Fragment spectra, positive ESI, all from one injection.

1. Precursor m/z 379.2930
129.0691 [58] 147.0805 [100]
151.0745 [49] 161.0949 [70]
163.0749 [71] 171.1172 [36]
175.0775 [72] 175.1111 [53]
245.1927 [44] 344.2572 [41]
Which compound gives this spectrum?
Mass differences fit H2O + NH3 to 344.2572. Fragments with one fitting formula: 171.1172 C13H15+. No confident formula. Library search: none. RT = 308 s

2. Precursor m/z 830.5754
353.2456 [42] [C24H33O2+] 354.2480 [12]
371.2563 [22] [C24H35O3+] 389.2670 [65] [C24H37O4+]
390.2705 [15] 407.2769 [100] [C24H39O5+]
408.2816 [21] 422.2886 [17] [C24H40NO5+]
424.3037 [23] [C24H42NO5+] 429.2595 [17]
Best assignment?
Tentative composition C48H80NO10+. This ion alone may not settle the call. (p = 0.89). RT = 309 s

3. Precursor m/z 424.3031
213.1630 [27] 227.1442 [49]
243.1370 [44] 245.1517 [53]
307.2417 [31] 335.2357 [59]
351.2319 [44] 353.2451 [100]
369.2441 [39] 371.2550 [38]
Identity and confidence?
[M+NH4]+ of C24H38O5; a weak lead is 3-alpha-7-beta-12-keto, CC(CCC(=O)O)C1CCC2C3C(O)CC4CC(O)CCC4(C)C3CC(=O)C12C or something close to it. RT = 310 s

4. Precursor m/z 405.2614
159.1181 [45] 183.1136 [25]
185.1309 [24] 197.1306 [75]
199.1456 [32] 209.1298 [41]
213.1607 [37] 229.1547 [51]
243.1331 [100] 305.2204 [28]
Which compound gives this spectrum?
Likely formula C24H36O5 ([M+H]+, ion C24H37O5+). Much of the strong signal is not assigned to this ion. RT = 313 s

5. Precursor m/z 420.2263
130.0648 [34] [C9H8N+] 164.0675 [4]
166.0850 [24] [C9H12NO2+] 167.0883 [4]
180.1028 [14] [C10H14NO2+] 235.1235 [4] [C16H15N2+]
277.1338 [10] [C18H17N2O+] 280.1186 [6]
295.1413 [100] [C18H19N2O2+] 296.1447 [25]
Identity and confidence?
Tentative composition C25H30N3O3+. (p = 0.61). RT = 321 s

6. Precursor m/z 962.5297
303.1655 [2] 357.2769 [64] [C24H37O2+]
358.2778 [20] 375.2896 [15]
392.3129 [100] [C24H42NO3+] 393.3174 [17]
397.2685 [26] 490.2758 [19]
491.2806 [8] 495.2302 [4]
Identity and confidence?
[2M+NH4]+ of C24H40O7S; a weak lead is CC(CCC(=O)O)C1CCC2C3CCC4CC(OS(=O)(=O)O)CCC4(C)C3CC(O)C12C or something close to it. This ion alone may not settle the call. (p = 0.60). RT = 323 s

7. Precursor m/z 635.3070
163.1109 [4] [C11H15O+] 180.1011 [24] [C10H14NO2+]
181.1037 [7] 301.1530 [9] [C17H21N2O3+]
303.1716 [7] 343.1253 [7]
345.1421 [100] 346.1440 [17]
347.1469 [5] 510.2198 [6] [C27H32N3O7+]
Identity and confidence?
Likely formula C34H42N4O8 ([M+H]+, ion C34H43N4O8+). Class: Tetrapyrroles and derivatives. (p = 0.81). RT = 324 s

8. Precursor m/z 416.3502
114.0905 [8] [C6H12NO+] 126.1272 [9] [C8H16N+]
161.1299 [54] 255.2088 [45] [C19H27+]
256.2131 [11] 273.2202 [43] [C19H29O+]
274.2284 [12] 398.3409 [40] [C27H44NO+ (loss of H2O)]
399.3402 [21] 416.3499 [100] [precursor]
Which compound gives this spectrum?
[M+H]+ of C27H45NO2, probably Tomatidine, CC1CCC2(NC1)OC1CC3C4CCC5CC(O)CCC5(C)C4CCC3(C)C1C2C. Class: Steroids and steroid derivatives. (p = 0.85). RT = 326 s.
Candidates for C27H45NO2 [M+H]+, with the chance of each: 0.85 Tomatidine, CC1CCC2(NC1)OC1CC3C4CCC5CC(O)CCC5(C)C4CCC3(C)C1C2C; 0.15 none of these

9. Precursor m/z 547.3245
124.0785 [8] 162.1101 [6]
164.0707 [7] [C9H10NO2+] 180.1026 [100] [C10H14NO2+]
181.1054 [14] 243.1517 [6]
257.1647 [28] [C16H21N2O+] 297.1584 [20] [C18H21N2O2+]
303.1664 [22] 422.2409 [9] [C25H32N3O3+]
What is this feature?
Tentative composition C32H43N4O4+. (p = 0.58). RT = 330 s

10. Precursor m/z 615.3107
202.0829 [44] 281.1562 [4] [C11H22N4NaO3+]
313.1508 [100] 314.1528 [17]
325.1488 [51] 326.1500 [4]
366.1548 [4] [C22H21N3NaO+] 367.1586 [6]
490.2302 [10] 615.3074 [36] [precursor]
Which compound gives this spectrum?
[M+Na]+ of C33H44N4O6, probably Urobilinogen, CCC1=C(C)C(Cc2[nH]c(Cc3[nH]c(CC4NC(=O)C(C)=C4CC)c(C)c3CCC(=O)O)c(CCC(=O)O)c2C)NC1=O. Class: Tetrapyrroles and derivatives. (p = 0.71). RT = 335 s.
Candidates for C33H44N4O6 [M+Na]+, with the chance of each: 0.71 Urobilinogen, CCC1=C(C)C(Cc2[nH]c(Cc3[nH]c(CC4NC(=O)C(C)=C4CC)c(C)c3CCC(=O)O)c(CCC(=O)O)c2C)NC1=O; 0.08 CCC1=C(C)C(Cc2[nH]c(Cc3[nH]c(CC4NC(=O)C(CC)=C4C)c(C)c3CCC(=O)O)c(CCC(=O)O)c2C)NC1=O; 0.21 none of these

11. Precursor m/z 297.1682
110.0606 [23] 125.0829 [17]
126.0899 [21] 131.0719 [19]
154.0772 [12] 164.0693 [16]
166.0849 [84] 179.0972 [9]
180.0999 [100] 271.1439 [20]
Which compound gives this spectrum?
Fragments with one fitting formula: 110.0606 C6H8NO+. No confident formula. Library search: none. RT = 337 s

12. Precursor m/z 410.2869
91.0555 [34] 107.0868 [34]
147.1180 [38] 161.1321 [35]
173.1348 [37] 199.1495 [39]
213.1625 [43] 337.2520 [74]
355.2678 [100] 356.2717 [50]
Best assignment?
Tentative composition C23H40NO5+. RT = 352 s

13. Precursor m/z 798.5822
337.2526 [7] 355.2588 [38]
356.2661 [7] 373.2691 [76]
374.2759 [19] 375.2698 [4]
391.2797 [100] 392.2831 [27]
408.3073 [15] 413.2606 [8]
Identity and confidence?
Ion formula C48H80NO8+; adduct and structure open. This ion alone may not settle the call. RT = 352 s

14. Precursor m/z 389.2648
105.0704 [76] [C8H9+] 107.0854 [94] [C8H11+]
119.0837 [100] 135.1154 [75] [C10H15+]
143.0838 [88] [C11H11+] 145.0999 [78] [C11H13+]
147.1158 [85] [C11H15+] 159.1153 [78] [C12H15+]
171.1152 [79] [C13H15+] 173.1300 [85]
Best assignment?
Tentative composition C24H37O4+. Class: Steroids and steroid derivatives. (p = 0.88). RT = 364 s

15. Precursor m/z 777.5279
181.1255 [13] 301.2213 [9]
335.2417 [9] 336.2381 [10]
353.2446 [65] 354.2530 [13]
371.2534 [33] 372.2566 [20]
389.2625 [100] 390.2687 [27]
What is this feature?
Ion formula C48H73O8+; adduct and structure open. A better scan would help confirm this. Much of the strong signal is not assigned to this ion. RT = 366 s

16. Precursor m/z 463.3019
138.0897 [11] 145.1008 [14] [C11H13+]
147.1137 [12] 166.0852 [14]
173.1334 [13] [C13H17+] 189.1659 [13]
253.1924 [78] [C19H25+] 254.1969 [17]
271.2039 [100] [C19H27O+] 272.2079 [18]
Identity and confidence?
Tentative composition C27H43O6+. Class: Steroids and steroid derivatives. (p = 0.80). RT = 369 s

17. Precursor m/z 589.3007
180.0973 [70] [C5H14N3O4+] 181.0834 [11]
181.1066 [10] 299.1313 [58]
301.1514 [100] 302.1645 [12] [C20H20N3+]
303.1682 [40] [C17H23N2O3+] 323.1808 [11] [C25H23+]
365.1352 [12] [C22H21O5+] 466.2239 [12]
Best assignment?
Likely formula C33H40N4O6 ([M+H]+, ion C33H41N4O6+). Class: Tetrapyrroles and derivatives. A better scan would help confirm this. (p = 0.76). RT = 430 s.
Candidates for C33H40N4O6 [M+H]+, with the chance of each: 0.18 C=CC1=C(C)C(Cc2[nH]c(Cc3[nH]c(CC4NC(=O)C(C)=C4C=C)c(C)c3CCC(=O)O)c(CCC(=O)O)c2C)NC1=O; 0.82 none of these

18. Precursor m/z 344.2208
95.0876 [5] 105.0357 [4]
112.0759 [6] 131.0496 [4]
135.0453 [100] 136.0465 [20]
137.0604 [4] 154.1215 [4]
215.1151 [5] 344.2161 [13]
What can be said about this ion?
Ion formula C21H30NO3+; adduct and structure open. RT = 432 s

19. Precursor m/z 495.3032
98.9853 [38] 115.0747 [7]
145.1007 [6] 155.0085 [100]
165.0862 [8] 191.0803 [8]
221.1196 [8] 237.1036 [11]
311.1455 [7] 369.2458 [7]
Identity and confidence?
Tentative composition C24H48O8P+. A better scan would help confirm this. Much of the strong signal is not assigned to this ion. RT = 436 s

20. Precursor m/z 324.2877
81.0707 [23] [C6H9+] 91.0534 [61] [C7H7+]
93.0695 [38] [C7H9+] 95.0847 [100] [C7H11+]
96.0899 [23] 98.0587 [30] [C5H8NO+]
105.0701 [26] [C8H9+] 107.0846 [25] [C8H11+]
109.1008 [26] [C8H13+] 306.2718 [35]
Annotation?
Likely formula C20H37NO2 ([M+H]+, ion C20H38NO2+). (p = 0.82). RT = 449 s

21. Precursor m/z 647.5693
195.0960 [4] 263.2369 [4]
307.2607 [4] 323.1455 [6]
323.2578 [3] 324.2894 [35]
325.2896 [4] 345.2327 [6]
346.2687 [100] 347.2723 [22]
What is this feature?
Tentative composition C40H75N2O4+. This ion alone may not settle the call. RT = 449 s

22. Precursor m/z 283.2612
79.0557 [27] 81.0697 [26] [C6H9+]
91.0551 [27] [C7H7+] 93.0701 [100] [C7H9+]
95.0858 [62] [C7H11+] 97.1018 [34] [C7H13+]
107.0842 [65] [C8H11+] 111.0813 [35] [C7H11O+]
121.1028 [51] 135.1165 [29] [C10H15+]
Annotation?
Likely formula C18H34O2 ([M+H]+, ion C18H35O2+). (p = 0.82). RT = 450 s

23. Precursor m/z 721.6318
175.1463 [8] [C13H19+] 201.1635 [10] [C15H21+]
215.1763 [9] 247.2420 [10] [C18H31+]
265.2505 [21] [C18H33O+] 283.2604 [19] [C18H35O2+]
367.3316 [17] [C27H43+] 383.3226 [8]
385.3445 [100] [C27H45O+] 386.3497 [20]
Identity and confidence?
Tentative composition C45H85O6+. (p = 0.53). RT = 451 s

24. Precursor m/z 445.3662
93.0720 [4] 109.1017 [10] [C8H13+]
112.0875 [4] 113.0629 [4]
165.0894 [100] [C10H13O2+] 166.0942 [13]
191.1031 [4] 204.1814 [4]
313.1324 [4] 443.3260 [7]
Annotation?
Likely formula C29H48O3 ([M+H]+, ion C29H49O3+). Class: Prenol lipids. A better scan would help confirm this. (p = 0.79). RT = 454 s.
Candidates for C29H48O3 [M+H]+, with the chance of each: 0.07 Cc1c(C)c2c(c(C)c1O)CCC(C)(CCCC(C)CCCC(C)CCCC(C)C=O)O2 (in silico); 0.04 Cc1c(C)c2c(c(C)c1O)CC(=O)C(C)(CCCC(C)CCCC(C)CCCC(C)C)O2; 0.03 Cc1c(C)c2c(c(C)c1O)CCC(C)(CCCC(C)CCCC(C)CCCC1(C)CO1)O2 (in silico); 0.86 none of these

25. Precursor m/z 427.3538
95.0855 [8] [C7H11+] 109.1015 [5] [C8H13+]
135.0825 [6] 137.0945 [10] [C9H13O+]
165.0903 [100] [C10H13O2+] 166.0943 [10]
179.1050 [5] [C11H15O2+] 191.1084 [3]
203.1029 [4] 205.1224 [14] [C13H17O2+]
What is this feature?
Likely formula C29H46O2 ([M+H]+, ion C29H47O2+). Class: Prenol lipids. (p = 0.72). RT = 456 s.
Candidates for C29H46O2 [M+H]+, with the chance of each: 0.30 CC(C)=CCCC(C)=CCCC(C)CCCC1(C)CCc2c(C)c(O)c(C)c(C)c2O1; 0.08 CC(C)=CCCC(C)=CCCC(C)=CCCC(C)CCc1c(C)c(O)c(C)c(C)c1O; 0.62 none of these

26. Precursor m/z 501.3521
123.0386 [8] 135.1151 [6]
151.1459 [6] 153.1262 [8] [C10H17O+]
165.0528 [6] 181.0862 [6] [C10H13O3+]
210.1219 [6] 225.0842 [6]
499.3765 [12] 501.3519 [100] [precursor]
What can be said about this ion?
Ion formula C29H50NaO5+; adduct and structure open. Class: Prenol lipids. This ion alone may not settle the call. (p = 0.93). RT = 456 s

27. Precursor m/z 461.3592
95.0841 [9] [C7H11+] 109.1015 [5] [C8H13+]
137.0950 [13] [C9H13O+] 161.0914 [4]
164.0803 [6] 165.0899 [100] [C10H13O2+]
166.0937 [14] 177.0896 [4]
191.1044 [6] [C12H15O2+] 197.0812 [6] [C10H13O4+]
Which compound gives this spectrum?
Likely formula C29H48O4 ([M+H]+, ion C29H49O4+). Class: Prenol lipids. (p = 0.77). RT = 456 s.
Candidates for C29H48O4 [M+H]+, with the chance of each: 0.40 13'-carboxy-alpha-tocopherol, Cc1c(C)c2c(c(C)c1O)CCC(C)(CCCC(C)CCCC(C)CCCC(C)C(=O)O)O2; 0.60 none of these

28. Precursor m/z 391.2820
131.0847 [7] [C10H11+] 133.1127 [7]
135.0784 [7] 137.0594 [100] [C8H9O2+]
159.1147 [10] 163.0761 [13] [C10H11O2+]
177.0883 [46] 191.1079 [29]
209.1138 [9] 374.2952 [8]
Annotation?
Likely formula C24H38O4 ([M+H]+, ion C24H39O4+). (p = 0.76). RT = 460 s

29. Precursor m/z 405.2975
85.0293 [7] [C4H5O2+] 151.0737 [100] [C9H11O2+]
177.1309 [6] 181.0902 [7]
189.1275 [11] [C13H17O+] 191.1077 [31] [C12H15O2+]
219.1376 [6] [C14H19O2+] 293.1782 [6]
309.2053 [6] [C18H29O4+ (loss of C7H12)] 364.1612 [6]
Which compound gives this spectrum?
Tentative composition C25H41O4+. (p = 0.51). RT = 478 s.
Candidates for C25H40O4 [M+H]+, with the chance of each: 0.11 11'-Carboxy-gamma-chromanol, Cc1c(O)cc2c(c1C)OC(C)(CCCC(C)CCCC(C)CCC(=O)O)CC2; 0.89 none of these

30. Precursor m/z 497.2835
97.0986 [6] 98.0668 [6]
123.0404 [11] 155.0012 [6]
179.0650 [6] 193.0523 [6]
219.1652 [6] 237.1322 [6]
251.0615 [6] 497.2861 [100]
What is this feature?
Tentative composition C28H42NaO6+. This ion alone may not settle the call. RT = 493 s

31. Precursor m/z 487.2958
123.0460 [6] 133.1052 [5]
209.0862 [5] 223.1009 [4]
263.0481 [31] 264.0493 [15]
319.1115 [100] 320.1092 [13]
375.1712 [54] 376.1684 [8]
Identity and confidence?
Tentative composition C29H44O4P+. A better scan would help confirm this. RT = 496 s

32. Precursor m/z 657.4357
149.0647 [11] 163.1098 [11] [C11H15O+]
267.1210 [100] [C14H19O5+] 268.1259 [12]
323.1801 [77] [C25H23+] 324.1888 [23]
415.1740 [23] [C23H27O7+] 433.1790 [16]
471.2374 [20] [C27H35O7+] 527.3017 [11] [C31H43O7+]
Identity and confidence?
Tentatively CC(C)(C)c1cc(CCC(=O)OCC(CO)(CO)COC(=O)CCc2cc(C(C)(C)C)c(O)c(C(C)(C)C)c2)cc(C(C)(C)C)c1O (C39H60O8, [M+H]+). (p = 0.60). RT = 506 s.
Candidates for C39H60O8 [M+H]+, with the chance of each: 0.60 CC(C)(C)c1cc(CCC(=O)OCC(CO)(CO)COC(=O)CCc2cc(C(C)(C)C)c(O)c(C(C)(C)C)c2)cc(C(C)(C)C)c1O; 0.07 CC(C)(C)c1cc(CCC(=O)OCC(C)(COC(=O)CCc2cc(C(C)(C)C)c(O)c(C(C)(C)C)c2)C(O)O)cc(C(C)(C)C)c1O; 0.33 none of these

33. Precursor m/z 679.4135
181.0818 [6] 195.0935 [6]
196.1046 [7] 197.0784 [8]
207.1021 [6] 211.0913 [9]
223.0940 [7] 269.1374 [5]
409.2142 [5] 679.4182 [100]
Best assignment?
Tentative composition C39H60NaO8+. This ion alone may not settle the call. RT = 508 s

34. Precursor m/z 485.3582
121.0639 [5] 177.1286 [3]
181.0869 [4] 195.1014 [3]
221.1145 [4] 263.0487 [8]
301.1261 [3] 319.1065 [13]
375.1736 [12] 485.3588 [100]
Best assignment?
Ion formula C29H50NaO4+; adduct and structure open. This ion alone may not settle the call. RT = 519 s

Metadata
Organisms in the study include: Homo sapiens, Bacteria
MS platform: Orbitrap Fusion
Preparation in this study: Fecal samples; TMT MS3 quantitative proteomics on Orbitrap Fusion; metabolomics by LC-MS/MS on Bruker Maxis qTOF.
Project: UC Severity Multiomics MSV000082094
